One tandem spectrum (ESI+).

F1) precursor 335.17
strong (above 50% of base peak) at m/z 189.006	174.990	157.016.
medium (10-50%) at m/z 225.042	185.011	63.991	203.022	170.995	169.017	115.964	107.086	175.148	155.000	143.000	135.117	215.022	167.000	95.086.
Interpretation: Likely calcium adduct ion: CaC10H30N3O5Na+. It comes off at 417 s.

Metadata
Organism: Euphorbiaceae
MS platform: Q-Exactive Plus
Preparation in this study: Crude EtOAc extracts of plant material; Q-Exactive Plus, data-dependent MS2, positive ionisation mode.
Extract: ethyl acetate
Material: plant crude extract
Method: Q-Exactive Plus, ddMS2, positive mode
Setting: New Caledonia
Study: New Caledonian Euphorbiaceae part1
